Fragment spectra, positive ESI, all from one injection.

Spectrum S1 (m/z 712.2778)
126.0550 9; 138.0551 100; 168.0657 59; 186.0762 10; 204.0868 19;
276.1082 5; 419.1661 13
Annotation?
Ion C28H46N3O18+, likely [M+H]+ of C28H45N3O18; structure open. Estimated probability 0.74. RT = 1.2 min.
Assigned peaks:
  126.0550 = C6H8NO2+
  138.0551 = C7H8NO2+
  168.0657 = C8H10NO3+
  186.0762 = C8H12NO4+
  204.0868 = C8H14NO5+
  276.1082 = C11H18NO7+
  419.1661 = C17H27N2O10+

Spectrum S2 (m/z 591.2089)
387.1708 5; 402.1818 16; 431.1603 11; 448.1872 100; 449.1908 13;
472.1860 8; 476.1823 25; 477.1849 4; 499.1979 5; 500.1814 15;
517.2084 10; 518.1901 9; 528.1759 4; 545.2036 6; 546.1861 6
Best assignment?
Precursor loses C2H2O3 to 517.2084. Candidate ion formulas, none certain: C30H31N4O9+, score 0.47. RT = 2.1 min

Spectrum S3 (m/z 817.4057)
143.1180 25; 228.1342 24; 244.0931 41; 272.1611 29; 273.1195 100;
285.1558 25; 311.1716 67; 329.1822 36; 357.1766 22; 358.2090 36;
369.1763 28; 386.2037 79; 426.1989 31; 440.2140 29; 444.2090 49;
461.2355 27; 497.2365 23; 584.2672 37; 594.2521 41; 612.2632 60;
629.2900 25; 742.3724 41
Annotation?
Tentative composition C36H58N8NaO12+. This ion alone may not settle the call. Estimated probability 0.74. RT = 2.4 min.
Assigned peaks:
  143.1180 = C7H15N2O+
  228.1342 = C10H18N3O3+
  742.3724 = C34H53N7NaO10+ (loss of C2H5NO2)

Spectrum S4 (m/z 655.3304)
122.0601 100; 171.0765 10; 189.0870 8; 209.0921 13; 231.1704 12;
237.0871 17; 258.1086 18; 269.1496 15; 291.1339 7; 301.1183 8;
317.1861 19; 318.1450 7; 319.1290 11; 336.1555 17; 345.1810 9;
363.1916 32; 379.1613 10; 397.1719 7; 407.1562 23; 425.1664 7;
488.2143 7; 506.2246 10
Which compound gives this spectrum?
Tentative composition C27H48N6NaO11+. This scan alone may not settle the call. Estimated probability 0.59. RT = 3.2 min.
Assigned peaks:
  122.0601 = C7H8NO+
  171.0765 = C7H11N2O3+
  209.0921 = C10H13N2O3+
  231.1704 = C11H23N2O3+
  258.1086 = C10H16N3O5+
  317.1861 = C18H25N2O3+
  318.1450 = C16H20N3O4+
  363.1916 = C19H27N2O5+
  488.2143 = C22H34NO11+ (loss of C5H14N5Na)

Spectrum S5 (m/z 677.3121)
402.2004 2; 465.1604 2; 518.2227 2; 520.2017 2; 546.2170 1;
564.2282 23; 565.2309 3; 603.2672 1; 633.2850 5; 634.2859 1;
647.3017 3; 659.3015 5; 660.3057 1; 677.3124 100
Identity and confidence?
Precursor loses H2O to 659.3015, CH2O to 647.3017. Candidate ion formulas, none certain: C30H49N2O15+, score 0.25. RT = 3.2 min

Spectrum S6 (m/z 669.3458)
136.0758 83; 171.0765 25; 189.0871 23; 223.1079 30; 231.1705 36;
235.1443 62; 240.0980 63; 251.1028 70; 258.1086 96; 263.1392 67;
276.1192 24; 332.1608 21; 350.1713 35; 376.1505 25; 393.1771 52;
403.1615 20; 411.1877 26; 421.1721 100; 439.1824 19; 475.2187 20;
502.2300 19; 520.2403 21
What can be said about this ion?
By mass alone: 171.0765 C7H11N2O3+. RT = 3.3 min

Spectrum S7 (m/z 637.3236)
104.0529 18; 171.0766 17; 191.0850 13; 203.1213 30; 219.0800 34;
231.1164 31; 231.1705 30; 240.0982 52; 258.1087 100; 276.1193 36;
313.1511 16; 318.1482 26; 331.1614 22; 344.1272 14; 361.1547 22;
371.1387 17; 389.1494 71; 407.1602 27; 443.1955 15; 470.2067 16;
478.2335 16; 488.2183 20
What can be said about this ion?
By mass alone: 171.0766 C7H11N2O3+. RT = 3.4 min

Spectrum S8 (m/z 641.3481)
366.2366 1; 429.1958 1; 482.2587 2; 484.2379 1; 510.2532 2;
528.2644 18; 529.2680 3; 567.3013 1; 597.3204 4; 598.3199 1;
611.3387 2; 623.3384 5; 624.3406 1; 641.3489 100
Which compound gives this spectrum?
Tentative composition C27H50N6NaO10+. Estimated probability 0.51. RT = 3.6 min.
Assigned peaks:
  482.2587 = C20H37N5NaO7+ (loss of C7H13NO3)
  484.2379 = C19H35N5NaO8+ (loss of C8H15NO2)
  510.2532 = C21H37N5NaO8+ (loss of C6H13NO2)
  597.3204 = C25H46N6NaO9+ (loss of C2H4O)
  611.3387 = C26H48N6NaO9+ (loss of CH2O)
  623.3384 = C27H48N6NaO9+ (loss of H2O)
  641.3489 = precursor

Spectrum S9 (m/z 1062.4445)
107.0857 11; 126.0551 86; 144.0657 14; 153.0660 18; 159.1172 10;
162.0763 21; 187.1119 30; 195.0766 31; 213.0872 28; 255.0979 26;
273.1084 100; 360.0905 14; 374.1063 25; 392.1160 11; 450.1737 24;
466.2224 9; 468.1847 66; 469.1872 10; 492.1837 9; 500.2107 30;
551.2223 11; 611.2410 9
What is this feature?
By mass alone: 159.1172 C12H15+, 144.0657 C6H10NO3+, 126.0551 C6H8NO2+, 107.0857 C8H11+. RT = 3.6 min

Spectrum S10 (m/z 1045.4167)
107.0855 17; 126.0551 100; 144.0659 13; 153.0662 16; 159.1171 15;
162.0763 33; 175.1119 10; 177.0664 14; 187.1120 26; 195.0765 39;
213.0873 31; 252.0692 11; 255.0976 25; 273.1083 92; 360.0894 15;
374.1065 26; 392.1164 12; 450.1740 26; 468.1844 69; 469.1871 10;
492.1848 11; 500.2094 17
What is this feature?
By mass alone: 159.1171 C12H15+, 153.0662 C7H9N2O2+, 144.0659 C6H10NO3+, 126.0551 C6H8NO2+, 107.0855 C8H11+. RT = 3.6 min

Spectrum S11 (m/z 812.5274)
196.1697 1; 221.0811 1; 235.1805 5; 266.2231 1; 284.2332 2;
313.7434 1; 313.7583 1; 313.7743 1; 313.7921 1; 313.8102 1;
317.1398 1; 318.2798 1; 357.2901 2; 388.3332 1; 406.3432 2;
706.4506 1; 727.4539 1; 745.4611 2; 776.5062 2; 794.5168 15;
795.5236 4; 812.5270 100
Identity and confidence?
Precursor loses H2O to 794.5168, 2 H2O to 776.5062. RT = 3.8 min

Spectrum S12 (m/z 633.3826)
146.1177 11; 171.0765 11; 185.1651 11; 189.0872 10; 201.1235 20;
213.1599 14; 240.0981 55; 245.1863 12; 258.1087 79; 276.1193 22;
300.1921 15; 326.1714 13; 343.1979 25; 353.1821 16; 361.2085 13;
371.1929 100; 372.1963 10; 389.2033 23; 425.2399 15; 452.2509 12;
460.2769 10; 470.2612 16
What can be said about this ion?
Tentative composition C28H53N6O10+. This scan alone may not settle the call. Estimated probability 0.82. RT = 3.9 min.
Assigned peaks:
  146.1177 = C7H16NO2+
  171.0765 = C7H11N2O3+
  185.1651 = C10H21N2O+
  189.0872 = C7H13N2O4+
  201.1235 = C9H17N2O3+
  213.1599 = C11H21N2O2+
  240.0981 = C10H14N3O4+
  245.1863 = C12H25N2O3+
  258.1087 = C10H16N3O5+
  276.1193 = C10H18N3O6+
  300.1921 = C14H26N3O4+
  326.1714 = C15H24N3O5+
  361.2085 = C15H29N4O6+
  389.2033 = C16H29N4O7+
  452.2509 = C20H38NO10+ (loss of C8H15N5)
  460.2769 = C20H38N5O7+ (loss of C8H15NO3)
  470.2612 = C21H36N5O7+ (loss of C7H17NO3)

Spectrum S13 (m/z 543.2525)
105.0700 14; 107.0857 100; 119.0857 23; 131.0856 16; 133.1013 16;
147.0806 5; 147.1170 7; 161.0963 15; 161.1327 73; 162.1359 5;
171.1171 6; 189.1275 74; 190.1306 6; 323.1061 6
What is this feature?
By mass alone: 171.1171 C13H15+, 161.1327 C12H17+, 147.1170 C11H15+, 133.1013 C10H13+, 131.0856 C10H11+, 119.0857 C9H11+, 107.0857 C8H11+, 105.0700 C8H9+. Candidate ion formulas, none certain: C29H39N2O6S+, score 0.15. RT = 4.0 min

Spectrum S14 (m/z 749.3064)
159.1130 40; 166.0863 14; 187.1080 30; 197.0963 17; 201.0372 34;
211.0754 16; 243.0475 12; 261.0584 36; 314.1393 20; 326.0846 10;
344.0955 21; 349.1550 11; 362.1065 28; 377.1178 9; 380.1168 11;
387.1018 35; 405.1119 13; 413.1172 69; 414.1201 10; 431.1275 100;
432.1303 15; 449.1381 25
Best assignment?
By mass alone: 159.1130 C7H15N2O2+. RT = 4.0 min

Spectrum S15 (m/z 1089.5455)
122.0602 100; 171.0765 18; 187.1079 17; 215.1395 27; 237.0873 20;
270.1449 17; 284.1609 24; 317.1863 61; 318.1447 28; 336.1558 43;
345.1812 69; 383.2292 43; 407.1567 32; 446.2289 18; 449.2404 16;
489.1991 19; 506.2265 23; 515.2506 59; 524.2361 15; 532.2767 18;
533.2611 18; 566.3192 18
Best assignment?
By mass alone: 171.0765 C7H11N2O3+. RT = 4.4 min

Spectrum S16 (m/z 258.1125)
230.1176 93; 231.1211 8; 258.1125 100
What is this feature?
Ion C15H16NO3+, likely [M+H]+ of C15H15NO3; structure open. Estimated probability 0.83. RT = 4.4 min.
Assigned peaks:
  230.1176 = C14H16NO2+ (loss of CO)
  258.1125 = precursor
Structure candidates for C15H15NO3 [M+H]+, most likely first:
  3-(3-formyl-2,5-dimethylpyrrol-1-yl)-4-methylbenzoic acid, Cc1ccc(C(=O)O)cc1-n1c(C)cc(C=O)c1C: 37%
  none of these: 63%

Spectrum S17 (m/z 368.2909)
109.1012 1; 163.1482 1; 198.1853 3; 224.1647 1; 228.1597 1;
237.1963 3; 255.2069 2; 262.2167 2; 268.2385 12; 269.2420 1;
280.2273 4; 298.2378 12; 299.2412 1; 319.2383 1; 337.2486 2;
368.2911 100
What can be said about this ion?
Ion C20H38N3O3+, likely [M+H]+ of C20H37N3O3; structure open. Estimated probability 0.88. RT = 4.5 min.
Assigned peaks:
  109.1012 = C8H13+
  163.1482 = C12H19+
  198.1853 = C12H24NO+ (loss of C8H14N2O2)
  224.1647 = C13H22NO2+ (loss of C7H16N2O)
  228.1597 = C12H22NO3+ (loss of C8H16N2)
  237.1963 = C14H25N2O+ (loss of C6H13NO2)
  255.2069 = C14H27N2O2+ (loss of C6H11NO)
  262.2167 = C17H28NO+ (loss of C3H10N2O2)
  268.2385 = C15H30N3O+ (loss of C5H8O2)
  280.2273 = C17H30NO2+ (loss of C3H8N2O)
  298.2378 = C17H32NO3+ (loss of C3H6N2)
  319.2383 = C19H31N2O2+ (loss of CH7NO)
  337.2486 = C19H33N2O3+ (loss of CH5N)
  368.2911 = precursor

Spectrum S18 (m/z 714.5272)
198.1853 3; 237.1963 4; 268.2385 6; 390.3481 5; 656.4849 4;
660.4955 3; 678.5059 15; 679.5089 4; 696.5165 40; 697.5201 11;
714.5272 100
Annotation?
Precursor loses H2O to 696.5165, 2 H2O to 678.5059. RT = 4.6 min

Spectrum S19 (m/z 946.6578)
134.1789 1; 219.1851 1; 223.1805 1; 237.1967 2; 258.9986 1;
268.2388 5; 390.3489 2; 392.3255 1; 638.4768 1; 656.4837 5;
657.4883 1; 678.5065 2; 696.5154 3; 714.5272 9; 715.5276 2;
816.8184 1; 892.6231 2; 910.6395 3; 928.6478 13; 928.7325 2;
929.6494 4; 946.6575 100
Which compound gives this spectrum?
Precursor loses H2O to 928.6478, 2 H2O to 910.6395. RT = 4.6 min

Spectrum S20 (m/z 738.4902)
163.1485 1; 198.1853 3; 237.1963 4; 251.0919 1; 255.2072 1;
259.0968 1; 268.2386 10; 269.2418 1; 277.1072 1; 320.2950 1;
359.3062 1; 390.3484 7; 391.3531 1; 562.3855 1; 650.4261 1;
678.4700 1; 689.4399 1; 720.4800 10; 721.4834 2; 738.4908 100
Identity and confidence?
Precursor loses H2O to 720.4800. By mass alone: 163.1485 C12H19+. Candidate ion formulas, none certain: C39H68N3O10+, score 0.24. RT = 4.7 min

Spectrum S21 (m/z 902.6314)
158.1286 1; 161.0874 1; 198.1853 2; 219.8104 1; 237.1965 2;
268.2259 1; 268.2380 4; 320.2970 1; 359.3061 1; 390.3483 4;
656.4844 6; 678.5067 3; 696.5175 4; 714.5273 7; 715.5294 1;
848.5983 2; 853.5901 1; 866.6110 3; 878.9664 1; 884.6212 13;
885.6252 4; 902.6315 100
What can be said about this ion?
Precursor loses H2O to 884.6212, 2 H2O to 866.6110, 3 H2O to 848.5983. By mass alone: 158.1286 C7H16N3O+. RT = 4.7 min

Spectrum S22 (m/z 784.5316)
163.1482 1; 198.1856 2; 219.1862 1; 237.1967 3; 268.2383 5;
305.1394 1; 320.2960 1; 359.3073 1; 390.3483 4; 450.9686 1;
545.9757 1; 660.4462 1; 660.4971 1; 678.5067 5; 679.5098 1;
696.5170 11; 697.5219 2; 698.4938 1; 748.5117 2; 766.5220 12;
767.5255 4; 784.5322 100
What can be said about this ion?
Precursor loses H2O to 766.5220, 2 H2O to 748.5117. By mass alone: 163.1482 C12H19+. RT = 4.7 min

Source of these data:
Organism: Streptomyces sp.
Mass spectrometer: Q Exactive
Extract: methanol
Medium: ISP-2 agar
Time: 14 days
Method: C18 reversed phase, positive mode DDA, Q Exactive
Material: culture extract
Dataset: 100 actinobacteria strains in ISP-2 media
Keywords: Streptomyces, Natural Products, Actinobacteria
